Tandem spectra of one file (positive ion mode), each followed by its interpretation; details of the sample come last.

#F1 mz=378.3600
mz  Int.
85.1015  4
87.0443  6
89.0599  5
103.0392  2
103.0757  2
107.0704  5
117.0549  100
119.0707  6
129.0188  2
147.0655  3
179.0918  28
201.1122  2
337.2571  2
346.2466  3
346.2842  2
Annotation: Low-mass fragments fit 119.0707 C5H11O3+, 117.0549 C5H9O3+, 107.0704 C4H11O3+, 87.0443 C4H7O2+. Observed at 683 s.

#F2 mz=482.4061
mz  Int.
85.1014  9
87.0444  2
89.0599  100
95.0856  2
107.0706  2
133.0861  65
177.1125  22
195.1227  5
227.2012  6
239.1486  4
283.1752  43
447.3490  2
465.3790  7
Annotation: Likely formula C25H52O7 ([M+NH4]+, ion C25H56NO7+). Observed at 665 s.
Peaks: m/z 85.1014 C6H13+ | m/z 195.1227 C8H19O5+ | m/z 227.2012 C14H27O2+ | m/z 239.1486 C10H23O6+ | m/z 283.1752 C12H27O7+ loss of C13H29N | m/z 465.3790 C25H53O7+ loss of NH3
Candidates for C25H52O7 [M+NH4]+, with the chance of each: 27% CCCCCCCCCCCCCOCCOCCOCCOCCOCCOCCO | 8% CCCCCCCCCCCC(C)OCCOCCOCCOCCOCCOCCO (in silico) | 65% not listed

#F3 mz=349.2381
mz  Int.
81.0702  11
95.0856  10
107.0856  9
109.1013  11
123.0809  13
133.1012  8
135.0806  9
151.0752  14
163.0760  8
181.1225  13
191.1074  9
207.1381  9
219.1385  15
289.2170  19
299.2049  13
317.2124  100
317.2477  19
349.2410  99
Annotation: Mass differences fit CH4O to 317.2124, C2H4O2 to 289.2170. Tentative formulas, best first: C21H33O4+ 0.89. Assuming C21H33O4+: fragments: 317.2124 C20H29O3+, 289.2170 C19H29O2+, 219.1385 C14H19O2+, 207.1381 C13H19O2+, 191.1074 C12H15O2+, 181.1225 C11H17O2+, 163.0760 C10H11O2+, 151.0752 C9H11O2+, 135.0806 C9H11O+, 133.1012 C10H13+, 123.0809 C8H11O+, 109.1013 C8H13+, 107.0856 C8H11+, 95.0856 C7H11+, 81.0702 C6H9+. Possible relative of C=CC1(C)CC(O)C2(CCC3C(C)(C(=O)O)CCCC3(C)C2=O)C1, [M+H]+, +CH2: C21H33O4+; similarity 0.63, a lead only. Observed at 665 s.

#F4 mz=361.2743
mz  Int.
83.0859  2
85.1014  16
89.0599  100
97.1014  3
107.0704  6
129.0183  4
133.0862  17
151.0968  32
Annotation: Best ion formula, uncertain: C23H37O3+. Observed at 696 s.
Peaks: m/z 85.1014 C6H13+ | m/z 107.0704 C4H11O3+

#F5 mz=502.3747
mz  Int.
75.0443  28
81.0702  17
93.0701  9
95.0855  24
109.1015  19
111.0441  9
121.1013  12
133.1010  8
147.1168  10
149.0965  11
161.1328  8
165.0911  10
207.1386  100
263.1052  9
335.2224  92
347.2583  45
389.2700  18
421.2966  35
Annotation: Likely formula C27H48O7 ([M+NH4]+, ion C27H52NO7+). Observed at 673 s.
Peaks: m/z 75.0443 C3H7O2+ | m/z 81.0702 C6H9+ | m/z 93.0701 C7H9+ | m/z 95.0855 C7H11+ | m/z 109.1015 C8H13+ | m/z 111.0441 C6H7O2+ | m/z 121.1013 C9H13+ | m/z 133.1010 C10H13+ | m/z 147.1168 C11H15+ | m/z 149.0965 C10H13O+ | m/z 161.1328 C12H17+ | m/z 165.0911 C10H13O2+ | m/z 207.1386 C13H19O2+ | m/z 389.2700 C24H37O4+ loss of C3H15NO3 | m/z 421.2966 C25H41O5+ loss of C2H11NO2

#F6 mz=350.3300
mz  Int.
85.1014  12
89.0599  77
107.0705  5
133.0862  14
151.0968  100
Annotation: Low-mass fragments fit 133.0862 C6H13O3+, 107.0705 C4H11O3+, 89.0599 C4H9O2+, 85.1014 C6H13+. Observed at 666 s.

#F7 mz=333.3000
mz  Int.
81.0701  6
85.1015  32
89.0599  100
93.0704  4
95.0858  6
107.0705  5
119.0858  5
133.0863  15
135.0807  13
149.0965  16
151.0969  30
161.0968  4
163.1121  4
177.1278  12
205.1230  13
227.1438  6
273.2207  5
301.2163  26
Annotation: Tentatively 2-[2-(2-tridecoxyethoxy)ethoxy]ethanol, CCCCCCCCCCCCCOCCOCCOCCO or a related isomer (C19H40O4, [M+H]+). Likely class: Organooxygen compounds. Observed at 667 s.
Peaks: m/z 81.0701 C6H9+ | m/z 85.1015 C6H13+ | m/z 93.0704 C7H9+ | m/z 95.0858 C7H11+ | m/z 107.0705 C4H11O3+ | m/z 119.0858 C9H11+ | m/z 151.0969 C6H15O4+ loss of C13H26
Candidates for C19H40O4 [M+H]+, with the chance of each: 27% 2-[2-(2-tridecoxyethoxy)ethoxy]ethanol, CCCCCCCCCCCCCOCCOCCOCCO | 73% not listed

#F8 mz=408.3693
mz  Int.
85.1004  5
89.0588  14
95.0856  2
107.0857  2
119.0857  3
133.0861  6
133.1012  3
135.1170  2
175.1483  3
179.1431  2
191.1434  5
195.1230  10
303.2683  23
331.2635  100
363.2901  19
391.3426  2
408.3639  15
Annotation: Composition C22H50NO5+; not identified further. A better scan would help confirm this. Much of the strong signal is not assigned to this ion. Observed at 679 s.

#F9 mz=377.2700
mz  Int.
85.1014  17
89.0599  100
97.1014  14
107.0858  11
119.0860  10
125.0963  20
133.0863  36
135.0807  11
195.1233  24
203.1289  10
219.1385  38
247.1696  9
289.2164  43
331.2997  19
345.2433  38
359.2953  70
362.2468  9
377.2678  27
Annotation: Best ion formula, uncertain: C23H37O4+. A better scan would help confirm this. Observed at 668 s.
Peaks: m/z 85.1014 C6H13+ | m/z 97.1014 C7H13+ | m/z 107.0858 C8H11+ | m/z 119.0860 C9H11+ | m/z 125.0963 C8H13O+ | m/z 135.0807 C9H11O+ | m/z 203.1289 C10H19O4+ loss of C13H18 | m/z 219.1385 C14H19O2+ loss of C9H18O2 | m/z 247.1696 C16H23O2+ loss of C7H14O2 | m/z 289.2164 C19H29O2+ loss of C4H8O2 | m/z 345.2433 C22H33O3+ loss of CH4O | m/z 377.2678 C23H37O4+ precursor

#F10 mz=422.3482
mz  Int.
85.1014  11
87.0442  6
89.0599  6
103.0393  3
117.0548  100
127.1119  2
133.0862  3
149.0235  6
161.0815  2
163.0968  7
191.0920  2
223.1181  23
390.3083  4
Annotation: Tentatively methyl 2-[2-[2-(2-tridecoxyethoxy)ethoxy]ethoxy]acetate, CCCCCCCCCCCCCOCCOCCOCCOCC(=O)OC or a related isomer (C22H44O6, [M+NH4]+). Likely class: Carboxylic acids and derivatives. Observed at 675 s.
Peaks: m/z 85.1014 C6H13+ | m/z 87.0442 C4H7O2+ | m/z 117.0548 C5H9O3+ | m/z 163.0968 C7H15O4+ | m/z 223.1181 C9H19O6+ loss of C13H29N
Candidates for C22H44O6 [M+NH4]+, with the chance of each: 62% methyl 2-[2-[2-(2-tridecoxyethoxy)ethoxy]ethoxy]acetate, CCCCCCCCCCCCCOCCOCCOCCOCC(=O)OC | 38% not listed

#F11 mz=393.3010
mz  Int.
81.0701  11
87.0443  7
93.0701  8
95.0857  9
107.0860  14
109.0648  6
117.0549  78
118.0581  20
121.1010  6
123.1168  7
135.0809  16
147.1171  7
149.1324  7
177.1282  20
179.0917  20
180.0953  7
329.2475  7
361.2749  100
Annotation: Best ion formula, uncertain: C24H41O4+. Observed at 689 s.
Peaks: m/z 81.0701 C6H9+ | m/z 87.0443 C4H7O2+ | m/z 93.0701 C7H9+ | m/z 95.0857 C7H11+ | m/z 107.0860 C8H11+ | m/z 109.0648 C7H9O+ | m/z 117.0549 C5H9O3+ | m/z 121.1010 C9H13+ | m/z 123.1168 C9H15+ | m/z 135.0809 C9H11O+ | m/z 147.1171 C11H15+ | m/z 149.1324 C11H17+ | m/z 177.1282 C12H17O+ | m/z 329.2475 C22H33O2+ loss of C2H8O2 | m/z 361.2749 C23H37O3+ loss of CH4O

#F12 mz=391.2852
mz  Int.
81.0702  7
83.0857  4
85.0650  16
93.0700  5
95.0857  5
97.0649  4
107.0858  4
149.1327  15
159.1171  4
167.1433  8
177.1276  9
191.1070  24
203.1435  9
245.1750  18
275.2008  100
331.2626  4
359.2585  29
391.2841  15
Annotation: Likely formula C24H38O4 ([M+H]+, ion C24H39O4+). Observed at 698 s.
Peaks: m/z 81.0702 C6H9+ | m/z 83.0857 C6H11+ | m/z 85.0650 C5H9O+ | m/z 93.0700 C7H9+ | m/z 95.0857 C7H11+ | m/z 149.1327 C11H17+ | m/z 167.1433 C11H19O+ | m/z 177.1276 C12H17O+ | m/z 191.1070 C12H15O2+ | m/z 203.1435 C14H19O+ loss of C10H20O3 | m/z 245.1750 C13H25O4+ loss of C11H14 | m/z 275.2008 C18H27O2+ loss of C6H12O2 | m/z 359.2585 C23H35O3+ loss of CH4O | m/z 391.2841 C24H39O4+ precursor

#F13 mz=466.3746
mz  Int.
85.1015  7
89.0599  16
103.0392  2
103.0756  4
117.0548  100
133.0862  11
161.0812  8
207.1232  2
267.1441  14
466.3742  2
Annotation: Tentatively CCCCCCCCCCCCCOCCOCCOCCOCCOCC(=O)OC or a related isomer (C24H48O7, [M+NH4]+). Observed at 679 s.
Peaks: m/z 85.1015 C6H13+ | m/z 117.0548 C5H9O3+ | m/z 161.0812 C7H13O4+ | m/z 267.1441 C11H23O7+ loss of C13H29N | m/z 466.3742 C24H52NO7+ precursor
Candidates for C24H48O7 [M+NH4]+, with the chance of each: 62% CCCCCCCCCCCCCOCCOCCOCCOCCOCC(=O)OC | 38% not listed

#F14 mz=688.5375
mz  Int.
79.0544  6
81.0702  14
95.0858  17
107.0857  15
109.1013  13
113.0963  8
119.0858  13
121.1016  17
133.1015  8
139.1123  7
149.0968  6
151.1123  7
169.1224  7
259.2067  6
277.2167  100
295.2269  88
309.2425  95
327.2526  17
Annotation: Tentative formulas, best first: C38H74NO9+ 0.81. The first would be C38H73NO9 as [M+H]+. Assuming C38H74NO9+: main product ions: 327.2526 C19H35O4+, 309.2425 C19H33O3+, 295.2269 C18H31O3+, 277.2167 C18H29O2+, 259.2067 C18H27O+, 169.1224 C10H17O2+, 151.1123 C10H15O+, 149.0968 C10H13O+, 139.1123 C9H15O+, 133.1015 C10H13+, 121.1016 C9H13+, 119.0858 C9H11+, 113.0963 C7H13O+, 109.1013 C8H13+, 107.0857 C8H11+, 95.0858 C7H11+, 81.0702 C6H9+, 79.0544 C6H7+. Observed at 688 s.

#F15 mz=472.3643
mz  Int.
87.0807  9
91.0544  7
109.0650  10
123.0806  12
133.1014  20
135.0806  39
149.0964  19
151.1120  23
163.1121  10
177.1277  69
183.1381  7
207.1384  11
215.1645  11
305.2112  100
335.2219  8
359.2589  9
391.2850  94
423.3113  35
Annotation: Best ion formula, uncertain: C26H50NO6+. Observed at 670 s.
Peaks: m/z 87.0807 C5H11O+ | m/z 91.0544 C7H7+ | m/z 109.0650 C7H9O+ | m/z 123.0806 C8H11O+ | m/z 133.1014 C10H13+ | m/z 135.0806 C9H11O+ | m/z 149.0964 C10H13O+ | m/z 151.1120 C10H15O+ | m/z 163.1121 C11H15O+ | m/z 177.1277 C12H17O+ | m/z 183.1381 C11H19O2+ | m/z 207.1384 C13H19O2+ | m/z 215.1645 C12H23O3+ | m/z 359.2589 C23H35O3+ loss of C3H15NO3 | m/z 391.2850 C24H39O4+ loss of C2H11NO2 | m/z 423.3113 C25H43O5+ loss of CH7NO

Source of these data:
Source given for the study: environmental samples
MS platform: Q Exactive
Sample: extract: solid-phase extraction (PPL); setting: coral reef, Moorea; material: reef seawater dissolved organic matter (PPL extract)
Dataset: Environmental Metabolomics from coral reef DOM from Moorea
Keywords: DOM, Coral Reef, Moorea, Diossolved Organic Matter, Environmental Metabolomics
